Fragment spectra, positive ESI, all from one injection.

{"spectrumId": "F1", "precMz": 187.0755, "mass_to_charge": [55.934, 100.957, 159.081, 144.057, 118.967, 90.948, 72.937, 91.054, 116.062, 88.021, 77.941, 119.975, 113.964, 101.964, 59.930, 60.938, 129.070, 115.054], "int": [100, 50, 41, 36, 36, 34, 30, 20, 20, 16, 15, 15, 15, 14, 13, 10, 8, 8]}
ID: Likely inorganic or metal-containing ion. Estimated probability 0.80. tR 639 s.

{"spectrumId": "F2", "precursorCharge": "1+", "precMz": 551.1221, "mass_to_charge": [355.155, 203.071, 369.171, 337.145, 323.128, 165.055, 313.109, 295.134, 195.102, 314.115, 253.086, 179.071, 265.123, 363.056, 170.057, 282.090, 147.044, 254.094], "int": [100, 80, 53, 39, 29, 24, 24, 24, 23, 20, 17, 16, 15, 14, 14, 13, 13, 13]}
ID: Formula: undetermined. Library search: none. tR 640 s.

{"spectrumId": "F3", "precursorCharge": "1+", "precMz": 447.2014, "mass_to_charge": [195.102, 179.071, 167.070, 163.075, 219.102, 135.080, 154.062, 177.091, 151.075, 296.105, 165.055, 180.078, 322.121, 203.070, 139.075, 337.144, 191.107, 193.086], "int": [100, 49, 41, 27, 8, 7, 7, 6, 5, 5, 5, 5, 4, 4, 4, 3, 3, 2], "annotation": ["C11H15O3+", "C10H11O3+", "C9H11O3+", "C10H11O2+", "C13H15O3+", "C9H11O+", "", "C11H13O2+", "C9H11O2+", "", "C9H9O3+", "", "", "C12H11O3+", "", "", "", ""]}
ID: Best ion formula, uncertain: C24H31O8+. Estimated probability 0.83. tR 640 s.

{"spectrumId": "F4", "precursorCharge": "1+", "precMz": 373.1645, "mass_to_charge": [165.055, 137.060, 166.058, 138.063, 153.055, 151.039, 179.070, 193.086, 204.110, 180.074, 165.091, 194.089, 151.075, 135.044, 166.095, 179.034, 154.058, 152.042], "int": [100, 90, 68, 53, 32, 28, 27, 26, 25, 24, 24, 23, 21, 19, 19, 18, 18, 18], "annotation": ["C9H9O3+", "C8H9O2+", "", "", "C8H9O3+", "C8H7O3+", "C10H11O3+", "C11H13O3+", "", "", "C10H13O2+", "", "C9H11O2+", "C8H7O2+", "", "C9H7O4+", "", ""]}
ID: C21H25O6+; most likely C21H24O6 as [M+H]+. No structure assigned. Estimated probability 0.81. tR 642 s.

{"spectrumId": "F5", "precursorCharge": "1+", "precMz": 462.2486, "mass_to_charge": [195.101, 179.070, 167.070, 163.075, 219.102, 237.112, 339.159, 307.134, 177.091, 173.060, 151.075, 154.062, 135.044, 135.080, 187.076, 180.077, 205.086, 211.096], "int": [100, 28, 18, 10, 9, 4, 4, 3, 3, 3, 2, 2, 2, 2, 1, 1, 1, 1], "annotation": ["C11H15O3+", "C10H11O3+", "C9H11O3+", "C10H11O2+", "C13H15O3+", "C13H17O4+", "", "", "", "", "", "", "", "", "", "", "", ""]}
ID: Best ion formula, uncertain: C25H36NO7+. Estimated probability 0.51. tR 648 s.

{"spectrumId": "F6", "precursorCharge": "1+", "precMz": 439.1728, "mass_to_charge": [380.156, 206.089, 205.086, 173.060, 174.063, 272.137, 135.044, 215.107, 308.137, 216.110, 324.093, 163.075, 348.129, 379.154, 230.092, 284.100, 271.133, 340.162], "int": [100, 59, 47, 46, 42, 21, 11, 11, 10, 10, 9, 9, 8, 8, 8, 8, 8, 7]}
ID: Best ion formula, uncertain: C23H28NaO7+. A better scan would help confirm this. tR 648 s.

{"spectrumId": "F7", "precursorCharge": "1+", "precMz": 399.1805, "mass_to_charge": [195.102, 167.071, 179.071, 163.076, 135.081, 154.063, 151.076, 180.079, 177.092, 139.076, 219.102, 191.107, 149.060, 135.044, 164.084, 121.065, 187.076, 105.070], "int": [100, 75, 65, 48, 16, 15, 11, 9, 8, 8, 7, 5, 4, 4, 3, 3, 3, 3], "annotation": ["C11H15O3+", "C9H11O3+", "C10H11O3+", "C10H11O2+", "C9H11O+", "C8H10O3+•", "C9H11O2+", "", "C11H13O2+", "C8H11O2+", "C13H15O3+", "C12H15O2+", "C9H9O2+", "", "", "", "", ""]}
ID: C23H27O6+; most likely C23H26O6 as [M+H]+. No structure assigned. Estimated probability 0.77. tR 649 s.

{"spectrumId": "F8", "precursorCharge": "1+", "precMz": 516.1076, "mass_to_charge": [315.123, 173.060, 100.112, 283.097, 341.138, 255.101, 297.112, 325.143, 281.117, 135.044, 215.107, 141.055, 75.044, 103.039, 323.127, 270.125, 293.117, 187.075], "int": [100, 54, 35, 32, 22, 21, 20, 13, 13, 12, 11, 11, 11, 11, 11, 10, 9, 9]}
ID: Small ions: 141.055 C7H9O3+, 103.039 C4H7O3+, 100.112 C6H14N+, 75.044 C3H7O2+. Tentative formulas, best first: C23H22N3O9S+, score 0.34. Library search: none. tR 651 s.

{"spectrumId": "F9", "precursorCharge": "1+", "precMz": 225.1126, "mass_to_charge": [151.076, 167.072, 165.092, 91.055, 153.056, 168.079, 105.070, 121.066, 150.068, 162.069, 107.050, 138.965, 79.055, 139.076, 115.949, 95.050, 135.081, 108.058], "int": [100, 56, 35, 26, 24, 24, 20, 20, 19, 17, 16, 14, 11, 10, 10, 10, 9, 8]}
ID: Precursor loses C2H4O2 to 165.092, C6H10O4 to 79.055. Small ions: 105.070 C8H9+, 95.050 C6H7O+, 91.055 C7H7+, 79.055 C6H7+. Formula: undetermined. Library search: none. tR 653 s.

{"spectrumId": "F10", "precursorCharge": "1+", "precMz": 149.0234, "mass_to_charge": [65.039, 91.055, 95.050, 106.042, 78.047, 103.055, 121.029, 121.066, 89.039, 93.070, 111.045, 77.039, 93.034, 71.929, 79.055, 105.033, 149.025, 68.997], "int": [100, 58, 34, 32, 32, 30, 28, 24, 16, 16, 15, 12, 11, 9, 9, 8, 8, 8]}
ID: The ion is C8H5O3+. Much of the strong signal is not assigned to this ion. tR 662 s.

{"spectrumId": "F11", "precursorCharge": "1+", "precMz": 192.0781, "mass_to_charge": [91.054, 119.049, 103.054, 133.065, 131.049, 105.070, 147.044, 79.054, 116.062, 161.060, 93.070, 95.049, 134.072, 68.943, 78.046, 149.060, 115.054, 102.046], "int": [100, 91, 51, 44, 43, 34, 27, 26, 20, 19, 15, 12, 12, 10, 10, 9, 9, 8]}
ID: Small ions: 115.054 C9H7+, 103.054 C8H7+, 95.049 C6H7O+, 93.070 C7H9+, 91.054 C7H7+, 79.054 C6H7+. Formula: undetermined. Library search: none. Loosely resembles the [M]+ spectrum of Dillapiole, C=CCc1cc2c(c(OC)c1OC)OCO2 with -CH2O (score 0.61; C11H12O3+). tR 665 s.

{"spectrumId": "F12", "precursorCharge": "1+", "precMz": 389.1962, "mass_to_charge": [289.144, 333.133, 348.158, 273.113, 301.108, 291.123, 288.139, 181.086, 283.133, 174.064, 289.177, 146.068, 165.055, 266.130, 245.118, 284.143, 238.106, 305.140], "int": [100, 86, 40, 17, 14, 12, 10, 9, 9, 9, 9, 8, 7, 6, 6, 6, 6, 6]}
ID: Best ion formula, uncertain: C22H29O6+. tR 665 s.

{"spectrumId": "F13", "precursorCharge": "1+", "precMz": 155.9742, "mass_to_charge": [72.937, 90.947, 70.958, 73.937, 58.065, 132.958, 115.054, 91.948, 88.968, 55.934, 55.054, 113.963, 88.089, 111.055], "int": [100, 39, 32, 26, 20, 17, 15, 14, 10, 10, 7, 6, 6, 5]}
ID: Likely inorganic or metal-containing ion. Estimated probability 0.80. tR 666 s.

{"spectrumId": "F14", "precursorCharge": "1+", "precMz": 490.2433, "mass_to_charge": [235.097, 211.096, 203.070, 193.086, 173.059, 179.070, 353.139, 208.073, 165.091, 293.117, 205.086, 145.064, 195.065, 321.112, 312.100, 147.044, 325.144, 165.054], "int": [100, 33, 18, 12, 11, 9, 7, 7, 6, 6, 5, 5, 5, 4, 4, 4, 4, 3], "annotation": ["C13H15O4+", "C11H15O4+", "C12H11O3+", "C11H13O3+", "C11H9O2+", "C10H11O3+", "", "", "C10H13O2+", "", "C12H13O3+", "C10H9O+", "C10H11O4+", "", "", "", "", ""]}
ID: Best ion formula, uncertain: C26H36NO8+. Estimated probability 0.83. tR 666 s.

{"spectrumId": "F15", "precursorCharge": "1+", "precMz": 467.1677, "mass_to_charge": [235.097, 203.070, 173.060, 208.073, 145.065, 351.084, 205.086, 375.120, 177.091, 353.138, 188.047, 175.075, 467.168, 407.148, 312.101, 195.065, 193.086, 165.055], "int": [100, 20, 11, 9, 6, 6, 6, 4, 4, 3, 3, 2, 2, 2, 1, 1, 1, 1], "annotation": ["C13H15O4+", "C12H11O3+", "C11H9O2+", "", "C10H9O+", "C18H16NaO6+", "C12H13O3+", "C21H20NaO5+", "", "", "", "", "C24H28NaO8+ (precursor)", "", "", "", "", ""]}
ID: Best ion formula, uncertain: C24H28NaO8+. This ion alone may not settle the call. Estimated probability 0.88. tR 666 s.

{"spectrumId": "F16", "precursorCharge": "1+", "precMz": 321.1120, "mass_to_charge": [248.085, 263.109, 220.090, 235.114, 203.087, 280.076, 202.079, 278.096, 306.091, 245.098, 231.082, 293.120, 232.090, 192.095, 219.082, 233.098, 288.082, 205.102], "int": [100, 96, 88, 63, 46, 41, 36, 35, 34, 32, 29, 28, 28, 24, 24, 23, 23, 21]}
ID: Best ion formula, uncertain: C20H17O4+. tR 667 s.

{"spectrumId": "F17", "precursorCharge": "1+", "precMz": 462.2120, "mass_to_charge": [235.096, 211.096, 203.070, 173.060, 179.070, 193.086, 208.073, 145.065, 205.086, 293.117, 165.091, 195.065, 177.091, 165.055, 353.137, 312.099, 321.111, 263.106], "int": [100, 36, 25, 15, 11, 10, 9, 9, 8, 8, 7, 6, 6, 6, 5, 5, 5, 5], "annotation": ["C13H15O4+", "C11H15O4+", "C12H11O3+", "C11H9O2+", "C10H11O3+", "C11H13O3+", "", "C10H9O+", "C12H13O3+", "", "C10H13O2+", "C10H11O4+", "C11H13O2+", "C9H9O3+", "C21H21O5+", "", "", ""]}
ID: Best ion formula, uncertain: C24H32NO8+. Estimated probability 0.89. tR 667 s.

{"spectrumId": "F18", "precMz": 419.2070, "mass_to_charge": [170.057, 147.044, 179.071, 119.049, 181.086, 149.023, 155.034, 151.075, 194.093, 154.062, 163.075, 209.118, 211.097, 247.086, 201.092, 91.054, 133.065, 195.103], "int": [100, 43, 38, 25, 20, 18, 16, 15, 11, 11, 9, 8, 7, 6, 6, 6, 6, 5], "annotation": ["C8H10O4+•", "C9H7O2+", "C10H11O3+", "C8H7O+", "C10H13O3+", "C8H5O3+", "C7H7O4+", "C9H11O2+", "C11H14O3+•", "C8H10O3+•", "C10H11O2+", "C12H17O3+", "C11H15O4+", "", "C13H13O2+", "C7H7+", "C9H9O+", ""]}
ID: C23H31O7+; most likely C23H30O7 as [M+H]+. No structure assigned. Estimated probability 0.80. tR 670 s.

{"spectrumId": "F19", "precursorCharge": "1+", "precMz": 351.1227, "mass_to_charge": [239.071, 85.028, 265.087, 235.076, 233.097, 282.090, 267.102, 268.074, 225.092, 207.081, 205.102, 201.055, 209.097, 253.086, 211.076, 266.095, 254.095, 145.065], "int": [100, 100, 48, 39, 38, 36, 33, 31, 31, 28, 26, 24, 23, 23, 22, 22, 21, 20], "annotation": ["", "C4H5O2+", "", "C16H11O2+", "", "", "", "", "C15H13O2+", "C15H11O+", "C16H13+", "C12H9O3+", "C15H13O+", "C16H13O3+", "C14H11O2+", "", "", "C10H9O+"]}
ID: The ion is C21H19O5+. Estimated probability 0.91. tR 671 s.

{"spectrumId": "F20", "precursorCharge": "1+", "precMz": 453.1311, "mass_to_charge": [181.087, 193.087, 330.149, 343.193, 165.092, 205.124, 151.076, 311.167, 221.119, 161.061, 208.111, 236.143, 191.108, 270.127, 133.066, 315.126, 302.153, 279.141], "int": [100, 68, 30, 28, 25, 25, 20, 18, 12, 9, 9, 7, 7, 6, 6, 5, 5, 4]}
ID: Best ion formula, uncertain: C23H26KO7+. This ion alone may not settle the call. tR 671 s.

{"spectrumId": "F21", "precursorCharge": "1+", "precMz": 478.2797, "mass_to_charge": [211.097, 193.086, 360.156, 181.086, 345.133, 165.091, 205.122, 247.133, 341.175, 216.115, 373.201, 161.060, 327.123, 133.065, 195.102, 179.070, 359.149, 173.096], "int": [100, 91, 43, 27, 23, 20, 16, 15, 14, 14, 12, 12, 10, 10, 9, 9, 9, 9], "annotation": ["C11H15O4+", "C11H13O3+", "C20H24O6+•", "C10H13O3+", "", "C10H13O2+", "C13H17O2+", "C15H19O3+", "", "C14H16O2+•", "C22H29O5+", "C10H9O2+", "", "C9H9O+", "C11H15O3+", "C10H11O3+", "", "C12H13O+"]}
ID: Best ion formula, uncertain: C26H40NO7+. Estimated probability 0.72. tR 673 s.

{"spectrumId": "F22", "precMz": 415.2109, "mass_to_charge": [245.081, 205.086, 165.055, 211.097, 165.091, 137.096, 135.044, 179.070, 183.065, 147.044, 219.066, 93.070, 216.115, 145.065, 195.102, 95.085, 193.086, 196.073], "int": [100, 74, 56, 56, 48, 41, 31, 31, 29, 29, 23, 23, 22, 21, 20, 18, 18, 18], "annotation": ["C14H13O4+", "C12H13O3+", "C9H9O3+", "C11H15O4+", "C10H13O2+", "C9H13O+", "C8H7O2+", "C10H11O3+", "C9H11O4+", "C9H7O2+", "C12H11O4+", "C7H9+", "C14H16O2+•", "C10H9O+", "C11H15O3+", "C7H11+", "C11H13O3+", "C10H12O4+•"]}
ID: [M+H-H2O]+ of C24H32O7; best candidate, uncertain: 3,4-dimethyl-2,5-bis(3,4,5-trimethoxyphenyl)oxolane, COc1cc(C2OC(c3cc(OC)c(OC)c(OC)c3)C(C)C2C)cc(OC)c1OC. A better scan would help confirm this. Estimated probability 0.62. tR 673 s.
Chance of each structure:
- 0.62 3,4-dimethyl-2,5-bis(3,4,5-trimethoxyphenyl)oxolane, COc1cc(C2OC(c3cc(OC)c(OC)c(OC)c3)C(C)C2C)cc(OC)c1OC as [M+H-H2O]+
- 0.03 Magnoshinin, COc1cc(OC)c(C2c3c(c(OC)cc(OC)c3OC)C=C(C)C2C)cc1OC as [M+H]+
- 0.35 other

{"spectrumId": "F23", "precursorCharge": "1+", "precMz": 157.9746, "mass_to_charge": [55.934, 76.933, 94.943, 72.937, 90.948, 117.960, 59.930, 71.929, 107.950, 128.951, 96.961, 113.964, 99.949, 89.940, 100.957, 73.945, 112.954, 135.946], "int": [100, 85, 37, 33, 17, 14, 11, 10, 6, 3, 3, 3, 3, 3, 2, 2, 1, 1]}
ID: Likely inorganic or metal-containing ion. Estimated probability 0.65. tR 674 s.

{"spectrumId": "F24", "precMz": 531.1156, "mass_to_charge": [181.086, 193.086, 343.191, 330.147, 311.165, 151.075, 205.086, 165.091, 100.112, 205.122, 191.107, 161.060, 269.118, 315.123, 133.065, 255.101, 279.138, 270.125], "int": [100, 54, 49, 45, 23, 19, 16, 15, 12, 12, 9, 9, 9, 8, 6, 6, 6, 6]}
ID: Small ions: 165.091 C10H13O2+, 151.075 C9H11O2+, 100.112 C6H14N+. Formula: undetermined. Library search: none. tR 674 s.

{"spectrumId": "F25", "precursorCharge": "1+", "precMz": 883.3864, "mass_to_charge": [343.190, 193.086, 330.146, 181.086, 311.164, 393.166, 151.076, 165.091, 191.106, 205.122, 269.118, 161.060, 343.142, 330.103, 270.125, 302.152, 352.131, 279.139], "int": [100, 52, 41, 32, 11, 8, 8, 6, 4, 4, 4, 4, 4, 3, 2, 2, 2, 2], "annotation": ["C21H27O4+", "C11H13O3+", "C19H22O5+•", "C10H13O3+", "C20H23O3+", "C22H26NaO5+", "C9H11O2+", "C10H13O2+", "C12H15O2+", "C13H17O2+", "", "", "", "", "", "", "", ""]}
ID: Tentatively C=CCc1cc(OC)c(OC(C)C(OC(C)=O)c2ccc(OC)c(OC)c2)c(OC)c1 or a related isomer (C24H30O7, [2M+Na]+). This ion alone may not settle the call. Estimated probability 0.66. tR 675 s.

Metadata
Sample origin: Piper
Mass spectrometer: Orbitrap ID-X
Preparation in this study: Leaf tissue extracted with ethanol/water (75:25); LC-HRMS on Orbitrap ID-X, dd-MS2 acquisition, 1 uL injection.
Run details: extract: ethanol/water 75:25; method: LC-HRMS Orbitrap ID-X, dd-MS2, 1 uL injection; material: leaf
Title: Piper Plants LC-HRMS Screening
